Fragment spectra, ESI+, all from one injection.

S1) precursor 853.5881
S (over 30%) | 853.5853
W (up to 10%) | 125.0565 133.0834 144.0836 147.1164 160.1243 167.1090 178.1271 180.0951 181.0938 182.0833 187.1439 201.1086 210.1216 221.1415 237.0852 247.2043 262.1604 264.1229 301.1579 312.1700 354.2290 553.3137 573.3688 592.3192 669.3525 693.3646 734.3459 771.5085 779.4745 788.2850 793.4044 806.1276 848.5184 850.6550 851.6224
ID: Best ion formula, uncertain: C42H86NaO15+. Another ion of the same compound would help confirm this. Observed at 6.2 min.

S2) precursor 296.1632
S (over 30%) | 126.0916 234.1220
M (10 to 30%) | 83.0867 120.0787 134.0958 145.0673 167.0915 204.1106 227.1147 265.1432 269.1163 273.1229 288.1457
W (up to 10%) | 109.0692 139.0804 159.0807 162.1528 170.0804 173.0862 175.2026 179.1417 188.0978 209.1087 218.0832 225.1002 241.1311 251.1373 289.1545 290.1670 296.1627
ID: Fragments with one fitting formula: 134.0958 C9H12N+, 126.0916 C7H12NO+. Observed at 6.2 min.

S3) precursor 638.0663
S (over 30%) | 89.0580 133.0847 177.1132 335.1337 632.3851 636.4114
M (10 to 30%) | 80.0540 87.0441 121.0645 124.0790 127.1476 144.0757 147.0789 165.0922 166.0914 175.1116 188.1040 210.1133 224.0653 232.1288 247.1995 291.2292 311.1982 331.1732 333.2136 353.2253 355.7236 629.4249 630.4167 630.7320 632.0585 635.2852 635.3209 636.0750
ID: Fragments with one fitting formula: 144.0757 C5H10N3O2+, 127.1476 C9H19+, 87.0441 C4H7O2+. Observed at 6.2 min.

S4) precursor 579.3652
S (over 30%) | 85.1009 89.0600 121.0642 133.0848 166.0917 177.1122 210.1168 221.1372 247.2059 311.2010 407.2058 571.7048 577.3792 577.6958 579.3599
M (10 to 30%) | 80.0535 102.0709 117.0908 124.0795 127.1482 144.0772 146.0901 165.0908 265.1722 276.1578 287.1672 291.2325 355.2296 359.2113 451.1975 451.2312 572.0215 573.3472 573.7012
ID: Fragments with one fitting formula: 127.1482 C9H19+, 89.0600 C4H9O2+, 85.1009 C6H13+. Commonly read as 89.0600 (polyethylene glycol unit), though other structures fit. Observed at 6.3 min.

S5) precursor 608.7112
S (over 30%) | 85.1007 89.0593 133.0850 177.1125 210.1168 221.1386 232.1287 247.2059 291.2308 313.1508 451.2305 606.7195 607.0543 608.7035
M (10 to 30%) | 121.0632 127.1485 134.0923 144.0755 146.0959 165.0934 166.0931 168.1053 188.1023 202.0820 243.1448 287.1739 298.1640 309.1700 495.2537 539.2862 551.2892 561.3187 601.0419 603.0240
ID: Fragments with one fitting formula: 146.0959 C10H12N+, 144.0755 C5H10N3O2+, 127.1485 C9H19+, 89.0593 C4H9O2+, 85.1007 C6H13+. Commonly read as 89.0593 (polyethylene glycol unit), though other structures fit. Observed at 6.3 min.

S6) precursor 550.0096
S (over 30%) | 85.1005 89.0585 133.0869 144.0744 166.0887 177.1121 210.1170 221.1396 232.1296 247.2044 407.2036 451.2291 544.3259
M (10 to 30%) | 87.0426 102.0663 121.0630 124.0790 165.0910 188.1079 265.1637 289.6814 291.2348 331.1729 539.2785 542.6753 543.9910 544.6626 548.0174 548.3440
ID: Fragments with one fitting formula: 89.0585 C4H9O2+, 85.1005 C6H13+. Commonly read as 89.0585 (polyethylene glycol unit), though other structures fit. Observed at 6.3 min.

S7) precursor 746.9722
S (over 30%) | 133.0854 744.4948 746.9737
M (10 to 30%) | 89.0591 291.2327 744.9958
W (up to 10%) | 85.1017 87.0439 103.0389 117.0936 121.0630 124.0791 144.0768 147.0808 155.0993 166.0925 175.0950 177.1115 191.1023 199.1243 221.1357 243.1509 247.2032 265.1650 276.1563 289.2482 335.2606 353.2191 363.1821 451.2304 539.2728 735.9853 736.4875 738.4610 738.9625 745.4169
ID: Fragments with one fitting formula: 103.0389 C4H7O3+, 89.0591 C4H9O2+, 87.0439 C4H7O2+, 85.1017 C6H13+. Commonly read as 89.0591 (polyethylene glycol unit), though other structures fit. Observed at 6.3 min.

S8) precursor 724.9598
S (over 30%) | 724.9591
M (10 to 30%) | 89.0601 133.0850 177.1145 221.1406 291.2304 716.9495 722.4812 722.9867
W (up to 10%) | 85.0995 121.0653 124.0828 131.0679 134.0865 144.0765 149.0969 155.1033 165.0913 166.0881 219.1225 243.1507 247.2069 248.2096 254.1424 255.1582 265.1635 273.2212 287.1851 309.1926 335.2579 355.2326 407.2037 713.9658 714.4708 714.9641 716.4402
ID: Fragments with one fitting formula: 121.0653 C8H9O+, 89.0601 C4H9O2+. Commonly read as 89.0601 (polyethylene glycol unit), though other structures fit. Observed at 6.3 min.

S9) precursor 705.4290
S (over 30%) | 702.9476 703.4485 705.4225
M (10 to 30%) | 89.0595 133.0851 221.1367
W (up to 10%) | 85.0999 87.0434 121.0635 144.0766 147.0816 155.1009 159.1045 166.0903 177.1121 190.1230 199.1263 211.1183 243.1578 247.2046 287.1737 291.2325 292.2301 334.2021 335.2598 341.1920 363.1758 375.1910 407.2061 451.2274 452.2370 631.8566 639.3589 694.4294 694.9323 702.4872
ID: Fragments with one fitting formula: 89.0595 C4H9O2+, 87.0434 C4H7O2+. Commonly read as 89.0595 (polyethylene glycol unit), though other structures fit. Observed at 6.3 min.

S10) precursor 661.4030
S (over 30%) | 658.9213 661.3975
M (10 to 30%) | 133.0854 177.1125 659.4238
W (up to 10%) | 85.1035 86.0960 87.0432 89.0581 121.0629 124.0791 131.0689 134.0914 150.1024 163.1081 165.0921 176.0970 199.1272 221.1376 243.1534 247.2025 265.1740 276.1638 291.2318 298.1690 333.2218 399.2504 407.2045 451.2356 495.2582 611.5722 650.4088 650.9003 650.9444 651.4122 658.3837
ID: Best ion formula, uncertain: C30H61O15+. Observed at 6.3 min.

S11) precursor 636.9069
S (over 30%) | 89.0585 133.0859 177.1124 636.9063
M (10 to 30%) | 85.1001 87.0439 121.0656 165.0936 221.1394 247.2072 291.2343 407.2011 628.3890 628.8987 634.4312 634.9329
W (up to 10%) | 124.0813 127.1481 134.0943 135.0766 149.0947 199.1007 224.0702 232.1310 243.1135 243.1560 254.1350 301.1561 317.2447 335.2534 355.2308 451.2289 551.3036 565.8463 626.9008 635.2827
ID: Fragments with one fitting formula: 127.1481 C9H19+, 87.0439 C4H7O2+, 85.1001 C6H13+. Observed at 6.3 min.

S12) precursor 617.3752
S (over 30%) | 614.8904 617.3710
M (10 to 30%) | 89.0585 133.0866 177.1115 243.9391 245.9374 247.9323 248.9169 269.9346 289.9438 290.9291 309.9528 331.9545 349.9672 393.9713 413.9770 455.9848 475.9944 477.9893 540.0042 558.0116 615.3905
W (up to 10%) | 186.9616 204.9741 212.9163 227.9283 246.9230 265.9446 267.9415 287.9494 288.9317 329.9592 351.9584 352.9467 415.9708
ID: Fragments with one fitting formula: 89.0585 C4H9O2+. Commonly read as 89.0585 (polyethylene glycol unit), though other structures fit. Observed at 6.4 min.

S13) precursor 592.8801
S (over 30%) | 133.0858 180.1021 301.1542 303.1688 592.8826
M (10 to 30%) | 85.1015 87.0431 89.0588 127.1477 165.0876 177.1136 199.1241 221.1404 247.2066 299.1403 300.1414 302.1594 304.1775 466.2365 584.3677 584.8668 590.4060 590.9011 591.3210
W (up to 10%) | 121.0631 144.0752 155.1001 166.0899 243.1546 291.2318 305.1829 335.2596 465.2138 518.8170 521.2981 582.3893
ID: Fragments with one fitting formula: 127.1477 C9H19+, 89.0588 C4H9O2+, 87.0431 C4H7O2+, 85.1015 C6H13+. Commonly read as 89.0588 (polyethylene glycol unit), though other structures fit. Observed at 6.4 min.

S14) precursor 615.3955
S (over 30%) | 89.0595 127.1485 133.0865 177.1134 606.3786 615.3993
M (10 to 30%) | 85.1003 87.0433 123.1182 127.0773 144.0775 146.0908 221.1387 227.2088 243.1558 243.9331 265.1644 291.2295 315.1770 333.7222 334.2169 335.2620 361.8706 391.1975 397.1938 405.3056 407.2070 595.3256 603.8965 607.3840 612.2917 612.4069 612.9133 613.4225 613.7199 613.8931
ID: Fragments with one fitting formula: 127.1485 C9H19+, 89.0595 C4H9O2+, 87.0433 C4H7O2+, 85.1003 C6H13+. Commonly read as 89.0595 (polyethylene glycol unit), though other structures fit. Observed at 6.4 min.

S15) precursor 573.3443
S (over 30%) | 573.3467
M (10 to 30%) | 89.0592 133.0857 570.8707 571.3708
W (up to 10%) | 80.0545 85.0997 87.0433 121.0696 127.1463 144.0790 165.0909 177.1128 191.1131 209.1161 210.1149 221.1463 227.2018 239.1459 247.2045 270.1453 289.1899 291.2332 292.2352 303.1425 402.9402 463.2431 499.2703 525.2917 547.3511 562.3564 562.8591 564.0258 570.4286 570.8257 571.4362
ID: Fragments with one fitting formula: 89.0592 C4H9O2+, 87.0433 C4H7O2+. Commonly read as 89.0592 (polyethylene glycol unit), though other structures fit. Observed at 6.4 min.

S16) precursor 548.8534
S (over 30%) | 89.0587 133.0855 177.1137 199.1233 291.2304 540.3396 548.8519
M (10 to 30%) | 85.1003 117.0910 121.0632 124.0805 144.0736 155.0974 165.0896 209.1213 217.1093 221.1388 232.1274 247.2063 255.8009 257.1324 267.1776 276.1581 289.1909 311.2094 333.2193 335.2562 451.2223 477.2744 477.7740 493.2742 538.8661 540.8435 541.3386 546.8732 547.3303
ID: Fragments with one fitting formula: 117.0910 C6H13O2+, 89.0587 C4H9O2+, 85.1003 C6H13+. Commonly read as 89.0587 (polyethylene glycol unit), though other structures fit. Observed at 6.4 min.

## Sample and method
Organism: Homo sapiens
Instrument: maXis impact HD
Study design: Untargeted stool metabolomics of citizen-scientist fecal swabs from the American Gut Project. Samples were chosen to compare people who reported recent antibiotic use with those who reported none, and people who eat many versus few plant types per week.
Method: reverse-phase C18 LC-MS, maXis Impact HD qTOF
Extract: 90% ethanol-water
Material: stool (fecal swab)
Dataset: American Gut Phase 1 - Metabolomics
